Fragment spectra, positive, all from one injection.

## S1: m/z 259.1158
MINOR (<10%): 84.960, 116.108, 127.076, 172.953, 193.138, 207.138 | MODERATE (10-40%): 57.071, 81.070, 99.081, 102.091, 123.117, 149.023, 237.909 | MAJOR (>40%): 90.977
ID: Fragments with one fitting formula: 123.117 C9H15+, 116.108 C6H14NO+, 102.091 C5H12NO+, 99.081 C6H11O+, 81.070 C6H9+, 57.071 C4H9+. RT = 138 s

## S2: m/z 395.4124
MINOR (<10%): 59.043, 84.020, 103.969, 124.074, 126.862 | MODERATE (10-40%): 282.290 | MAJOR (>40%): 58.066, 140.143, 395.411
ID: Main product ions: 282.290 C17H36N3+, 140.143 C9H18N+, 58.066 C3H8N+. [M+H]+ of C24H50N4, probably HALS: 61260-55-7, CC1(C)CC(NCCCCCCNC2CC(C)(C)NC(C)(C)C2)CC(C)(C)N1. Likely class: Piperidines. (p = 0.77). RT = 107 s.
Ranked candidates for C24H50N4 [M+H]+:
- HALS: 61260-55-7, CC1(C)CC(NCCCCCCNC2CC(C)(C)NC(C)(C)C2)CC(C)(C)N1, p=77%
- CC1NC(C)(C)CC(NCCCCCCNC2CC(C)(C)NC(C)C2C)C1C, p=3%
- CCCCCC(N)N(C1CC(C)(C)NC(C)(C)C1)C1CC(C)(C)NC(C)(C)C1, p=3%
- none of these, p=17%

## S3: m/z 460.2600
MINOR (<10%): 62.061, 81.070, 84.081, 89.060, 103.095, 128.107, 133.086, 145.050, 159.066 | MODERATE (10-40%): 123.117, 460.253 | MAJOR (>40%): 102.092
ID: Fragments with one fitting formula: 123.117 C9H15+, 102.092 C5H12NO+, 62.061 C2H8NO+. Tentative formulas, best first: C26H39NO4P+ (score 0.09, explains 87%). RT = 130 s

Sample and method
Mass spectrometer: Q Exactive
Run type: blank
Method: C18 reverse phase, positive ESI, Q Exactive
Keywords: SEED, untargeted metabolomics, fecal
